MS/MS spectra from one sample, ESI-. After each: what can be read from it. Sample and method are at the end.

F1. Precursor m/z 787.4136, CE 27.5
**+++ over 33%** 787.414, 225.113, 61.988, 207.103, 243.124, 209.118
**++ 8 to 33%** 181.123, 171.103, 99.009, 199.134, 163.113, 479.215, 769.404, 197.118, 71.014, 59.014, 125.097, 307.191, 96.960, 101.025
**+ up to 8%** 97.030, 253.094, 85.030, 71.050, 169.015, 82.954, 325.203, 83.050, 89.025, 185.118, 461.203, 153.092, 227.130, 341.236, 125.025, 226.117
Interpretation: Losses from the precursor: H2O to 769.404. Small ions: 171.103 C9H15O3-, 153.092 C9H13O2-, 125.097 C8H13O-, 125.025 C6H5O3-, 101.025 C4H5O3-, 99.009 C4H3O3-, 97.030 C5H5O2-, 89.025 C3H5O3-, 85.030 C4H5O2-, 83.050 C5H7O-, 71.050 C4H7O-, 71.014 C3H3O2-, 59.014 C2H3O2-.

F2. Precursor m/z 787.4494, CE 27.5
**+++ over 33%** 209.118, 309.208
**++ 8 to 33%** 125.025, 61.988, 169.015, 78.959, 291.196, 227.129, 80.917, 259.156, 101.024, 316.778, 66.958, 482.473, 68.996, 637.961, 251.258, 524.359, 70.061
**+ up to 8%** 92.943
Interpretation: Small ions: 125.025 C6H5O3-, 101.024 C4H5O3-.

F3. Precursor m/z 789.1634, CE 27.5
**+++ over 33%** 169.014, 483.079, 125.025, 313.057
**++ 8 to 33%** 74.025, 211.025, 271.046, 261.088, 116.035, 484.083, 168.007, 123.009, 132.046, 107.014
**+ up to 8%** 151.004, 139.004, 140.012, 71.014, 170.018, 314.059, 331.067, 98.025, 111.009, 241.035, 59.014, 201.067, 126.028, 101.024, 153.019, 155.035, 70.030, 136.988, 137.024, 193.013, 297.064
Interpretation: Small ions: 125.025 C6H5O3-, 116.035 C4H6NO3-, 74.025 C2H4NO2-. Possible markers: 74.025 (glycinate).

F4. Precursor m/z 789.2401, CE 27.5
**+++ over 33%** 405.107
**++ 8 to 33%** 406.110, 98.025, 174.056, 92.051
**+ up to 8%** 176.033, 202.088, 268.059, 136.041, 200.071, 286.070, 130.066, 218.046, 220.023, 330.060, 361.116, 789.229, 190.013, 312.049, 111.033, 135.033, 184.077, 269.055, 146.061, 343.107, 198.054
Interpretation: Small ions: 98.025 C4H4NO2-, 92.051 C6H6N-.

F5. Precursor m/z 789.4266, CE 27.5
**+++ over 33%** 209.119 [C12H17O3-], 201.114 [C10H17O4-]
**++ 8 to 33%** 307.192 [C18H27O4-], 61.988, 171.102 [C9H15O3-], 227.129 [C12H19O4-], 325.203 [C18H29O5-], 82.954, 225.113 [C12H17O4-], 253.093 [C9H17O8-], 96.960, 71.014 [C3H3O2-], 543.281 [C27H43O11-], 207.102 [C12H15O3-], 153.092 [C9H13O2-]
**+ up to 8%** 210.123, 59.014 [C2H3O2-], 80.917, 89.024 [C3H5O3-], 689.336, 116.929, 197.119 [C11H17O3-], 163.113 [C11H15O-], 181.123 [C11H17O2-], 211.134 [C12H19O3-], 289.181 [C18H25O3-], 83.050 [C5H7O-], 127.113 [C8H15O-], 235.084, 243.123, 213.150, 101.024, 185.119, 308.195, 613.416, 753.406
Interpretation: Best ion formula, uncertain: C39H65O16-. (p = 0.81).

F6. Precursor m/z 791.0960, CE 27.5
**+++ over 33%** 300.999, 247.025 [C12H7O6-], 275.020 [C13H7O7-], 755.073 [C33H23O21- loss of 2 H2O]
**++ 8 to 33%** 191.035 [C10H7O4-], 219.030 [C11H7O5-], 229.014, 453.068 [C19H17O13-], 756.075, 257.010, 201.019, 203.035 [C11H7O4-], 190.027 [C10H6O4-•], 217.015, 302.002, 175.040 [C10H7O3-], 177.020 [C9H5O4-], 189.019, 248.028
**+ up to 8%** 245.010, 218.022, 273.004, 173.024, 249.040, 231.030 [C12H7O5-], 145.030 [C9H5O2-], 147.046 [C9H7O2-], 205.015, 276.023, 125.025 [C6H5O3-], 258.015, 169.014 [C7H5O5-], 85.029 [C4H5O2-], 222.016, 246.017, 163.040 [C9H7O3-]
Interpretation: Ion C33H27O23-, likely [M-H]- of C33H28O23; structure open. (p = 0.72).

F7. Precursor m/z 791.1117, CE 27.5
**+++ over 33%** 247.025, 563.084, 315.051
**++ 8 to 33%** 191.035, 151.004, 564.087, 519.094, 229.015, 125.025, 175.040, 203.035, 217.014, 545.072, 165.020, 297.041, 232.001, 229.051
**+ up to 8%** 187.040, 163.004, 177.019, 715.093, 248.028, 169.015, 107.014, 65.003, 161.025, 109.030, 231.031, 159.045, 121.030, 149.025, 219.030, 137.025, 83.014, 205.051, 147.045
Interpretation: Small ions: 125.025 C6H5O3-, 109.030 C6H5O2-.

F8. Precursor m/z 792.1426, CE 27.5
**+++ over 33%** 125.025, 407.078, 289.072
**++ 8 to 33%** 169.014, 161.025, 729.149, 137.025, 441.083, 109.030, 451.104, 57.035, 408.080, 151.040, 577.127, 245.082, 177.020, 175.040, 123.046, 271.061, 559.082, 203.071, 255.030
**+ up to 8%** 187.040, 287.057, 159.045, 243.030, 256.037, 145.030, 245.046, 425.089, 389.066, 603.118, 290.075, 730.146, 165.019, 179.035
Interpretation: Small ions: 125.025 C6H5O3-, 123.046 C7H7O2-, 109.030 C6H5O2-, 57.035 C3H5O-.

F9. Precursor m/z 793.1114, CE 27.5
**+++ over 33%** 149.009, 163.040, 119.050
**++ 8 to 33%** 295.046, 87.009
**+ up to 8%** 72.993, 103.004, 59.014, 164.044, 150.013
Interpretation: Small ions: 103.004 C3H3O4-, 87.009 C3H3O3-, 72.993 C2HO3-.

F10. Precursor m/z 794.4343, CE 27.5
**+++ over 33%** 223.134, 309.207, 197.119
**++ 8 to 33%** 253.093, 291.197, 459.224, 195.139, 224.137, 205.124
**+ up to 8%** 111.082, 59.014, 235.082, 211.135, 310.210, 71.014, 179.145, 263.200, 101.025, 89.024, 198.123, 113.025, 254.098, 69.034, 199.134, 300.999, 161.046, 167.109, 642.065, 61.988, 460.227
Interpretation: Small ions: 111.082 C7H11O-, 59.014 C2H3O2-.

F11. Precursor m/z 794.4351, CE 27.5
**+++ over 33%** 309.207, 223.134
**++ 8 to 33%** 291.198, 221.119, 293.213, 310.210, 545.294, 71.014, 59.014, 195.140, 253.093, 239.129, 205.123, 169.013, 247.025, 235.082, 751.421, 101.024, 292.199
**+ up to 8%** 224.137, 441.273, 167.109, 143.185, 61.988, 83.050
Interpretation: Small ions: 101.024 C4H5O3-, 83.050 C5H7O-, 71.014 C3H3O2-, 59.014 C2H3O2-.

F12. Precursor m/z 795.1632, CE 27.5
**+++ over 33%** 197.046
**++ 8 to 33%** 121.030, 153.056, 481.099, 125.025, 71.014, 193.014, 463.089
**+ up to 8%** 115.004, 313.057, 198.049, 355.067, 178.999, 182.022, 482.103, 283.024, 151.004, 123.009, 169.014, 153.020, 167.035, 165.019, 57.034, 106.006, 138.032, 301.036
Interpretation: Small ions: 153.056 C8H9O3-, 125.025 C6H5O3-, 115.004 C4H3O4-, 71.014 C3H3O2-.

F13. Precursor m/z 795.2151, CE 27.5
**+++ over 33%** 169.014 [C7H5O5-], 125.025 [C6H5O3-], 795.214 [C39H39O18- precursor], 643.204 [C32H35O14-]
**++ 8 to 33%** 107.014, 183.030 [C8H7O5-], 313.057 [C13H13O9-], 123.009, 168.007 [C7H4O5-•], 644.207
**+ up to 8%** 481.151 [C26H25O9-], 140.012, 151.004, 139.004, 139.040 [C7H7O3-], 170.018, 126.028, 111.009, 124.017, 136.988, 71.014, 329.139, 95.014, 160.053
Interpretation: Best ion formula, uncertain: C39H39O18-. (p = 0.85).

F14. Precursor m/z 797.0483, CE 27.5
**+++ over 33%** 300.999, 298.983
**++ 8 to 33%** 270.989, 245.009, 273.004, 275.020 [C13H7O7-], 247.025 [C12H7O6-], 214.999, 217.014, 242.994, 187.004, 261.004, 189.020, 229.014, 145.030 [C9H5O2-], 173.025, 191.035 [C10H7O4-], 161.024 [C9H5O3-], 201.019, 751.043 [C33H19O21- loss of CH2O2], 163.040 [C9H7O3-], 302.002, 299.990
**+ up to 8%** 257.009, 286.985, 449.037 [C19H13O13-], 203.035 [C11H7O4-], 177.019 [C9H5O4-], 249.041 [C12H9O6-], 133.030 [C8H5O2-], 231.030 [C12H7O5-], 291.014, 117.035 [C8H5O-], 175.041 [C10H7O3-], 219.030 [C11H7O5-], 159.009
Interpretation: Best ion formula, uncertain: C34H21O23-. Likely class: Tannins. (p = 0.69).

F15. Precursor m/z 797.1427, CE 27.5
**+++ over 33%** 483.079 [C20H19O14-], 169.014 [C7H5O5-], 125.025 [C6H5O3-], 211.025 [C9H7O6-]
**++ 8 to 33%** 271.046 [C11H11O8-], 484.083, 197.045 [C9H9O5-], 168.007 [C7H4O5-•], 193.014 [C9H5O5-], 313.056 [C13H13O9-], 69.015
**+ up to 8%** 121.030 [C7H5O2-], 439.089 [C19H19O12-], 123.009, 107.014, 153.056 [C8H9O3-], 331.067 [C13H15O10-], 71.014 [C3H3O2-], 111.009, 139.004, 151.004, 212.028, 140.012, 170.018, 465.067, 85.030, 300.999, 182.022, 126.028, 165.019, 136.988, 298.983, 124.017
Interpretation: [M-H]- of C33H34O23; a weak lead is O=C(OCC1OC(OC(=O)c2cc(O)c(O)c(OC3OC(COC(=O)c4cc(O)c(O)c(O)c4)C(O)C(O)C3O)c2)C(O)C(O)C1O)c1cc(O)c(O)c(O)c1 or something close to it. Likely class: Tannins. (p = 0.52).
Candidates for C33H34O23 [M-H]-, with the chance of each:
- O=C(OCC1OC(OC(=O)c2cc(O)c(O)c(OC3OC(COC(=O)c4cc(O)c(O)c(O)c4)C(O)C(O)C3O)c2)C(O)C(O)C1O)c1cc(O)c(O)c(O)c1: 13%
- none of these: 87%

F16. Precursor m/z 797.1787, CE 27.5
**+++ over 33%** 197.046 [C9H9O5-], 121.030 [C7H5O2-]
**++ 8 to 33%** 153.056 [C8H9O3-], 483.115 [C21H23O13-], 68.975, 71.014 [C3H3O2-], 96.960, 125.025 [C6H5O3-]
**+ up to 8%** 115.004 [C4H3O4-], 169.014 [C7H5O5-], 198.049, 313.057 [C13H13O9-], 182.022, 139.004, 123.009, 319.050, 68.979, 154.027, 107.014, 140.012
Interpretation: Best ion formula, uncertain: C34H37O22-. (p = 0.59).

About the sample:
Source given for the study: Persicaria chinensis
MS platform: Q Exactive
Title: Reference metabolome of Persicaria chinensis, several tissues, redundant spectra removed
